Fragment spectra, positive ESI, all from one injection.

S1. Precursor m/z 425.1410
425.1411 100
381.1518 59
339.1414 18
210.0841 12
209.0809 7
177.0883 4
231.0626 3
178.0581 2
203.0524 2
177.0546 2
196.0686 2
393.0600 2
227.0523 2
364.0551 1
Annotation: C18H26NaO10+; most likely C18H26O10 as [M+Na]+. No structure assigned. This scan alone may not settle the call. (p = 0.83). RT 213 s.
Assigned peaks: 177.0883 C9H14NaO2+ | 209.0809 C11H13O4+ | 231.0626 C11H12NaO4+ | 339.1414 C15H24NaO7+ loss of C3H2O3 | 381.1518 C17H26NaO8+ loss of CO2 | 425.1411 C18H26NaO10+ precursor

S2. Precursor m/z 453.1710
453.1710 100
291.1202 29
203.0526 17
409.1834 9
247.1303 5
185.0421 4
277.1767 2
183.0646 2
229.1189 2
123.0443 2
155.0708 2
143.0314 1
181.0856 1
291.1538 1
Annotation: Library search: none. No formula scored well. Small ions: 155.0708 C8H11O3+, 123.0443 C7H7O2+. RT 214 s.

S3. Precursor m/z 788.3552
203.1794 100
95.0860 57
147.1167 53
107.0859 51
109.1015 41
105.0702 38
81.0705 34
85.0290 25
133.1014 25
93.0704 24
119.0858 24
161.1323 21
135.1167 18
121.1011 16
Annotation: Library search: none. No formula scored well. Small ions: 161.1323 C12H17+, 147.1167 C11H15+, 135.1167 C10H15+, 133.1014 C10H13+, 121.1011 C9H13+, 119.0858 C9H11+, 109.1015 C8H13+, 107.0859 C8H11+, 105.0702 C8H9+, 95.0860 C7H11+, 93.0704 C7H9+, 85.0290 C4H5O2+, 81.0705 C6H9+. RT 214 s.

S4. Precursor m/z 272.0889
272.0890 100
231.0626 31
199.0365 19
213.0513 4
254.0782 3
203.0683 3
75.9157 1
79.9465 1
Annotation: Ion formula probably C13H15NNaO4+. This ion alone may not settle the call. (p = 0.81). RT 215 s.
Assigned peaks: 199.0365 C10H8NaO3+ loss of C3H7NO | 203.0683 C10H12NaO3+ loss of C3H3NO | 231.0626 C11H12NaO4+ loss of C2H3N | 254.0782 C13H13NNaO3+ loss of H2O | 272.0890 C13H15NNaO4+ precursor

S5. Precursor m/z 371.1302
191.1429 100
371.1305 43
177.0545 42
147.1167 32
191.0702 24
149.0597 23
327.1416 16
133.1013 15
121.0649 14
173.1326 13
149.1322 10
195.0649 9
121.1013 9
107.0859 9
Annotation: C15H24NaO9+; most likely C15H24O9 as [M+Na]+. No structure assigned. This ion alone may not settle the call. (p = 0.87). RT 216 s.
Assigned peaks: 107.0859 C8H11+ | 121.0649 C8H9O+ | 121.1013 C9H13+ | 133.1013 C10H13+ | 147.1167 C11H15+ | 149.0597 C9H9O2+ | 149.1322 C11H17+ | 173.1326 C13H17+ | 177.0545 C10H9O3+ | 191.0702 C11H11O3+ | 191.1429 C13H19O+ | 195.0649 C10H11O4+ | 327.1416 C14H24NaO7+ loss of CO2 | 371.1305 C15H24NaO9+ precursor

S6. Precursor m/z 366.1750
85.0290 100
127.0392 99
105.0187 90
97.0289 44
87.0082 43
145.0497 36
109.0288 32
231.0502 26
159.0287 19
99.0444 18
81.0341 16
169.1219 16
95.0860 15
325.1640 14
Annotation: [M+NH4]+ of C15H24O9; a weak lead is CCC=CCCOC1OC(COC(=O)CC(=O)O)C(O)C(O)C1O or something close to it. (p = 0.51). RT 216 s.
Assigned peaks: 81.0341 C5H5O+ | 85.0290 C4H5O2+ | 87.0082 C3H3O3+ | 95.0860 C7H11+ | 97.0289 C5H5O2+ | 99.0444 C5H7O2+ | 105.0187 C3H5O4+ | 109.0288 C6H5O2+ | 127.0392 C6H7O3+ | 145.0497 C6H9O4+ | 159.0287 C6H7O5+ | 169.1219 C10H17O2+
Ranked candidates for C15H24O9 [M+NH4]+: CCC=CCCOC1OC(COC(=O)CC(=O)O)C(O)C(O)C1O, p=0.43 | not listed, p=0.57

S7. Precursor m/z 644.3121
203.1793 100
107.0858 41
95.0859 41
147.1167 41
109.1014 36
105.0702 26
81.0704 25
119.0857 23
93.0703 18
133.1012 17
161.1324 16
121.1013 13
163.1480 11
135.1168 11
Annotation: Ion formula probably C27H50NO16+. This ion alone may not settle the call. (p = 0.75). RT 217 s.
Assigned peaks: 81.0704 C6H9+ | 93.0703 C7H9+ | 95.0859 C7H11+ | 105.0702 C8H9+ | 107.0858 C8H11+ | 109.1014 C8H13+ | 119.0857 C9H11+ | 121.1013 C9H13+ | 133.1012 C10H13+ | 135.1168 C10H15+ | 147.1167 C11H15+ | 161.1324 C12H17+ | 163.1480 C12H19+ | 203.1793 C15H23+

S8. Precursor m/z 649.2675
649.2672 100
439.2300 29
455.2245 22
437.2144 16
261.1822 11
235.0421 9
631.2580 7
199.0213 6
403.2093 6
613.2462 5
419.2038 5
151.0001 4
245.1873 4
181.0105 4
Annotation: C27H46NaO16+; most likely C27H46O16 as [M+Na]+. No structure assigned. (p = 0.71). RT 217 s.
Assigned peaks: 151.0001 C5H4NaO4+ | 181.0105 C6H6NaO5+ | 199.0213 C6H8NaO6+ | 235.0421 C6H12NaO8+ | 245.1873 C15H26NaO+ | 261.1822 C15H26NaO2+ | 403.2093 C21H32NaO6+ | 419.2038 C21H32NaO7+ | 437.2144 C21H34NaO8+ | 439.2300 C21H36NaO8+ | 455.2245 C21H36NaO9+ | 631.2580 C27H44NaO15+ loss of H2O | 649.2672 C27H46NaO16+ precursor

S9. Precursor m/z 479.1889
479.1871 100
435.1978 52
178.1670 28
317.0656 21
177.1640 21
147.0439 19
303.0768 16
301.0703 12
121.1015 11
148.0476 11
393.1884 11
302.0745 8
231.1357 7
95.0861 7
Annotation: C22H32NaO10+; most likely C22H32O10 as [M+Na]+. No structure assigned. RT 221 s.

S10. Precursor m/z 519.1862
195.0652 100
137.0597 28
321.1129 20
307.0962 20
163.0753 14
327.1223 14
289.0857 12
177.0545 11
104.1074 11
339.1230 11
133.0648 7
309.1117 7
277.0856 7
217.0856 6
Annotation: Ion formula probably C26H31O11+. (p = 0.78). RT 223 s.
Assigned peaks: 133.0648 C9H9O+ | 137.0597 C8H9O2+ | 163.0753 C10H11O2+ | 177.0545 C10H9O3+ | 195.0652 C10H11O4+ | 217.0856 C13H13O3+ | 277.0856 C18H13O3+ | 307.0962 C19H15O4+ | 309.1117 C19H17O4+ | 321.1129 C20H17O4+ | 327.1223 C19H19O5+ | 339.1230 C20H19O5+

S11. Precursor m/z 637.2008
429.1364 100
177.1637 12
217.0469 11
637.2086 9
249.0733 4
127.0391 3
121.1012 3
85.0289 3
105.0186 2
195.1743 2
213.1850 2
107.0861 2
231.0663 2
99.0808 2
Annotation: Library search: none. Formula candidates: C30H34N2NaO12+ (score 0.09, explains 100%). RT 223 s.

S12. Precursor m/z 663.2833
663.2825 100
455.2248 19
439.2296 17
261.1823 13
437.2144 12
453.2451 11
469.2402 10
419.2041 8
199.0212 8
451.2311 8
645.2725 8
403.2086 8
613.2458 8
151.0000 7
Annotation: Ion formula probably C28H48NaO16+. This ion alone may not settle the call. (p = 0.73). RT 223 s.
Assigned peaks: 151.0000 C5H4NaO4+ | 199.0212 C6H8NaO6+ | 261.1823 C15H26NaO2+ | 403.2086 C21H32NaO6+ | 419.2041 C21H32NaO7+ | 437.2144 C21H34NaO8+ | 439.2296 C21H36NaO8+ | 451.2311 C22H36NaO8+ | 453.2451 C22H38NaO8+ | 455.2248 C21H36NaO9+ | 469.2402 C22H38NaO9+ | 645.2725 C28H46NaO15+ loss of H2O | 663.2825 C28H48NaO16+ precursor

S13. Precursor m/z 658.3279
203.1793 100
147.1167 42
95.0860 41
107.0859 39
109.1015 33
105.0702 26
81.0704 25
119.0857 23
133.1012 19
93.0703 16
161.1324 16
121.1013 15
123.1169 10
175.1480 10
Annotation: Ion formula probably C28H52NO16+. (p = 0.50). RT 224 s.
Assigned peaks: 81.0704 C6H9+ | 93.0703 C7H9+ | 95.0860 C7H11+ | 105.0702 C8H9+ | 107.0859 C8H11+ | 109.1015 C8H13+ | 119.0857 C9H11+ | 121.1013 C9H13+ | 123.1169 C9H15+ | 133.1012 C10H13+ | 147.1167 C11H15+ | 161.1324 C12H17+ | 175.1480 C13H19+ | 203.1793 C15H23+

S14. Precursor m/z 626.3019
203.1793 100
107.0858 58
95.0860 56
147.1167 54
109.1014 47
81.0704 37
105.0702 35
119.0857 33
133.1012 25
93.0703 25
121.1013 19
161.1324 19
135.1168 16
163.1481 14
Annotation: C27H48NO15+; most likely C27H44O15 as [M+NH4]+. No structure assigned. (p = 0.77). RT 225 s.
Assigned peaks: 81.0704 C6H9+ | 93.0703 C7H9+ | 95.0860 C7H11+ | 105.0702 C8H9+ | 107.0858 C8H11+ | 109.1014 C8H13+ | 119.0857 C9H11+ | 121.1013 C9H13+ | 133.1012 C10H13+ | 135.1168 C10H15+ | 147.1167 C11H15+ | 161.1324 C12H17+ | 163.1481 C12H19+ | 203.1793 C15H23+

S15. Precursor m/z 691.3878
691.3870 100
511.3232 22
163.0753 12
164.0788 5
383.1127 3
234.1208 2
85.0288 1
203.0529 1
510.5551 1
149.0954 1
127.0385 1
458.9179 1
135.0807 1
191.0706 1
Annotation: C32H60NaO14+; most likely C32H60O14 as [M+Na]+. No structure assigned. This ion alone may not settle the call. (p = 0.79). RT 226 s.
Assigned peaks: 85.0288 C4H5O2+ | 127.0385 C6H7O3+ | 135.0807 C9H11O+ | 149.0954 C10H13O+ | 163.0753 C10H11O2+ | 191.0706 C11H11O3+ | 203.0529 C6H12NaO6+ | 511.3232 C26H48NaO8+ | 691.3870 C32H60NaO14+ precursor

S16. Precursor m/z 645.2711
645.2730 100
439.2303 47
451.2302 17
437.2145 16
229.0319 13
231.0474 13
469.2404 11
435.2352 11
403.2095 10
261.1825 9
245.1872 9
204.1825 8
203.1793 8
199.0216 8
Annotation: C28H46NaO15+; most likely C28H46O15 as [M+Na]+. No structure assigned. (p = 0.77). RT 226 s.
Assigned peaks: 199.0216 C6H8NaO6+ | 203.1793 C15H23+ | 229.0319 C7H10NaO7+ | 231.0474 C7H12NaO7+ | 245.1872 C15H26NaO+ | 261.1825 C15H26NaO2+ | 403.2095 C21H32NaO6+ | 435.2352 C22H36NaO7+ | 437.2145 C21H34NaO8+ | 439.2303 C21H36NaO8+ | 451.2302 C22H36NaO8+ | 469.2404 C22H38NaO9+ | 645.2730 C28H46NaO15+ precursor

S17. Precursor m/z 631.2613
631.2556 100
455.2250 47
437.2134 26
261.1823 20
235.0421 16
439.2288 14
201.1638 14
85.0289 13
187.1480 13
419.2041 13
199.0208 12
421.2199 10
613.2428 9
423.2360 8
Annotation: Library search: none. No formula scored well. Small ions: 85.0289 C4H5O2+. RT 227 s.

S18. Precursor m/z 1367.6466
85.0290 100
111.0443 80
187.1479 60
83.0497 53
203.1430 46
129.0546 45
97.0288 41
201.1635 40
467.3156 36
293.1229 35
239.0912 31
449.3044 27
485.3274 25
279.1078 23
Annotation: Ion formula probably C64H103O31+. (p = 0.86). RT 228 s.
Assigned peaks: 83.0497 C5H7O+ | 85.0290 C4H5O2+ | 97.0288 C5H5O2+ | 111.0443 C6H7O2+ | 129.0546 C6H9O3+ | 187.1479 C14H19+ | 201.1635 C15H21+ | 203.1430 C14H19O+ | 239.0912 C12H15O5+ | 279.1078 C11H19O8+ | 293.1229 C12H21O8+ | 449.3044 C30H41O3+ | 467.3156 C30H43O4+ | 485.3274 C30H45O5+

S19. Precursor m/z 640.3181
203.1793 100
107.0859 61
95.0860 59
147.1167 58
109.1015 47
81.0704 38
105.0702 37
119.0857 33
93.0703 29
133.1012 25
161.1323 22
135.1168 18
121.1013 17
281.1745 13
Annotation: C28H50NO15+; most likely C28H46O15 as [M+NH4]+. No structure assigned. This ion alone may not settle the call. (p = 0.72). RT 228 s.
Assigned peaks: 81.0704 C6H9+ | 93.0703 C7H9+ | 95.0860 C7H11+ | 105.0702 C8H9+ | 107.0859 C8H11+ | 109.1015 C8H13+ | 119.0857 C9H11+ | 121.1013 C9H13+ | 133.1012 C10H13+ | 135.1168 C10H15+ | 147.1167 C11H15+ | 161.1323 C12H17+ | 203.1793 C15H23+ | 281.1745 C16H25O4+

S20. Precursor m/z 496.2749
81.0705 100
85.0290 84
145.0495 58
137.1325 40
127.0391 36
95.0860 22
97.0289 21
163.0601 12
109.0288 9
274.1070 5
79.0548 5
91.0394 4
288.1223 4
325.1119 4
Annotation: [M+NH4]+ of C22H38O11; a weak lead is Jasminoside N, CC(C)=CCCC(C)=CCOC1OC(COC2OC(CO)C(O)C(O)C2O)C(O)C(O)C1O or something close to it. (p = 0.51). RT 229 s.
Assigned peaks: 79.0548 C6H7+ | 81.0705 C6H9+ | 85.0290 C4H5O2+ | 91.0394 C3H7O3+ | 95.0860 C7H11+ | 97.0289 C5H5O2+ | 109.0288 C6H5O2+ | 127.0391 C6H7O3+ | 137.1325 C10H17+ | 145.0495 C6H9O4+ | 163.0601 C6H11O5+
Ranked candidates for C22H38O11 [M+NH4]+: Jasminoside N, CC(C)=CCCC(C)=CCOC1OC(COC2OC(CO)C(O)C(O)C2O)C(O)C(O)C1O, p=0.12 | C=CC(C)(CCC=C(C)C)OC1OC(CO)C(OC2OC(CO)C(O)C(O)C2O)C(O)C1O, p=0.09 | CC(C)=CCCC(C)=CCOC1OC(CO)C(OC2OC(CO)C(O)C(O)C2O)C(O)C1O, p=0.06 | C=CC(C)(CCC=C(C)C)OC1OC(COC2OC(CO)C(O)C(O)C2O)C(O)C(O)C1O (in silico), p=0.03 | not listed, p=0.70

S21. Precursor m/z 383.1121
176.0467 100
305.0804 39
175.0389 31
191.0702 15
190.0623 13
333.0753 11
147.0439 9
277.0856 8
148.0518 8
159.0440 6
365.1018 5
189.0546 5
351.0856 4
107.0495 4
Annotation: C21H19O7+; most likely C21H18O7 as [M+H]+. No structure assigned. (p = 0.74). RT 229 s.
Assigned peaks: 147.0439 C9H7O2+ | 159.0440 C10H7O2+ | 175.0389 C10H7O3+ | 176.0467 C10H8O3+• | 189.0546 C11H9O3+ | 190.0623 C11H10O3+• | 191.0702 C11H11O3+ | 277.0856 C18H13O3+ | 305.0804 C19H13O4+ loss of C2H6O3 | 333.0753 C20H13O5+ loss of CH6O2 | 365.1018 C21H17O6+ loss of H2O

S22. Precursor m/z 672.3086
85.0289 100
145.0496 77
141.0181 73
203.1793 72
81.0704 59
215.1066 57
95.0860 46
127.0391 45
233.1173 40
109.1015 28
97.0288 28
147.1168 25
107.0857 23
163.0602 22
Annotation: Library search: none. No formula scored well. Small ions: 163.0602 C6H11O5+, 147.1168 C11H15+, 145.0496 C6H9O4+, 127.0391 C6H7O3+, 109.1015 C8H13+, 107.0857 C8H11+, 97.0288 C5H5O2+, 95.0860 C7H11+, 85.0289 C4H5O2+, 81.0704 C6H9+. Possible markers: 163.0602 (hexose oxonium). RT 230 s.

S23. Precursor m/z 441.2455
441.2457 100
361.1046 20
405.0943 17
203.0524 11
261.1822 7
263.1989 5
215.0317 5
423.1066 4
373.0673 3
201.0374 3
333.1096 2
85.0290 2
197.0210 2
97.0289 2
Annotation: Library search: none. No formula scored well. Precursor loses C6H12O6 to 261.1822. Small ions: 97.0289 C5H5O2+, 85.0290 C4H5O2+. RT 230 s.

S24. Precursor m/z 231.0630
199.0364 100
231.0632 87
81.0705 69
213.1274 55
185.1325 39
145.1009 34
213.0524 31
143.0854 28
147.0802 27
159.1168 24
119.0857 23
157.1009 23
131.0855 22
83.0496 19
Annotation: C11H12NaO4+; most likely C11H12O4 as [M+Na]+. No structure assigned. This scan alone may not settle the call. (p = 0.78). RT 232 s.
Assigned peaks: 81.0705 C6H9+ | 83.0496 C5H7O+ | 119.0857 C9H11+ | 147.0802 C10H11O+ loss of CHNaO3 | 199.0364 C10H8NaO3+ loss of CH4O | 213.0524 C11H10NaO3+ loss of H2O | 231.0632 C11H12NaO4+ precursor

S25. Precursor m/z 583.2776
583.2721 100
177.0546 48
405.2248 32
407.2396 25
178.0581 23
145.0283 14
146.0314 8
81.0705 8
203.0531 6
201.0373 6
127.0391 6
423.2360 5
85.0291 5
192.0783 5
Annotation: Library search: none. No formula scored well. Small ions: 127.0391 C6H7O3+, 81.0705 C6H9+. RT 233 s.

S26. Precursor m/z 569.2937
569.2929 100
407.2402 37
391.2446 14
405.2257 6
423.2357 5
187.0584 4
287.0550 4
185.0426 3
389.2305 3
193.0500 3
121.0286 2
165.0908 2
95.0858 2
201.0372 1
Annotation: C27H46NaO11+; most likely C27H46O11 as [M+Na]+. No structure assigned. (p = 0.87). RT 233 s.
Assigned peaks: 95.0858 C7H11+ | 121.0286 C7H5O2+ | 165.0908 C10H13O2+ | 185.0426 C6H10NaO5+ | 187.0584 C6H12NaO5+ | 193.0500 C10H9O4+ | 287.0550 C15H11O6+ | 389.2305 C21H34NaO5+ | 405.2257 C21H34NaO6+ | 407.2402 C21H36NaO6+ | 423.2357 C21H36NaO7+ | 569.2929 C27H46NaO11+ precursor

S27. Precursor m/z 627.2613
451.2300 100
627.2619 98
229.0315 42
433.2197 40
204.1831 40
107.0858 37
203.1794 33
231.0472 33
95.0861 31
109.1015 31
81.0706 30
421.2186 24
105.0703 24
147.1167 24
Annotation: Ion formula probably C28H44NaO14+. This ion alone may not settle the call. (p = 0.70). RT 234 s.
Assigned peaks: 81.0706 C6H9+ | 95.0861 C7H11+ | 105.0703 C8H9+ | 107.0858 C8H11+ | 109.1015 C8H13+ | 147.1167 C11H15+ | 203.1794 C15H23+ | 229.0315 C7H10NaO7+ | 231.0472 C7H12NaO7+ | 433.2197 C22H34NaO7+ | 451.2300 C22H36NaO8+ | 627.2619 C28H44NaO14+ precursor

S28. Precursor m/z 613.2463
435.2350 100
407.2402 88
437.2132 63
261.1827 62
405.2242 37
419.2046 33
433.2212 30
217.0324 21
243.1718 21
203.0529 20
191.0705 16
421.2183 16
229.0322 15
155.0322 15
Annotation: Ion formula probably C27H42NaO14+. (p = 0.59). RT 235 s.
Assigned peaks: 155.0322 C5H8NaO4+ | 191.0705 C11H11O3+ | 203.0529 C6H12NaO6+ | 217.0324 C6H10NaO7+ | 229.0322 C7H10NaO7+ | 243.1718 C15H24NaO+ | 261.1827 C15H26NaO2+ | 405.2242 C21H34NaO6+ | 407.2402 C21H36NaO6+ | 419.2046 C21H32NaO7+ | 433.2212 C22H34NaO7+ | 435.2350 C22H36NaO7+

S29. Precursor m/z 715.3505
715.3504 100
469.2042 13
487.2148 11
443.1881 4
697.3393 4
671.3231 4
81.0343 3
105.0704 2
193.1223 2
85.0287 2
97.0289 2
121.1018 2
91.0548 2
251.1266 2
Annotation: Ion formula probably C33H56NaO15+. (p = 0.59). RT 236 s.
Assigned peaks: 81.0343 C5H5O+ | 85.0287 C4H5O2+ | 91.0548 C7H7+ | 97.0289 C5H5O2+ | 105.0704 C8H9+ | 121.1018 C9H13+ | 193.1223 C12H17O2+ | 251.1266 C12H20NaO4+ | 443.1881 C19H32NaO10+ | 469.2042 C21H34NaO10+ | 487.2148 C21H36NaO11+ | 715.3504 C33H56NaO15+ precursor

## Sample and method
Species: Stachytarpheta cayennensis
Acquired on: Q Exactive
Extract: methanol-water (4:1)
Method: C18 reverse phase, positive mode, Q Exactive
Material: plant
Latitude and longitude as deposited: 21.62 N, 158.02 W
Title: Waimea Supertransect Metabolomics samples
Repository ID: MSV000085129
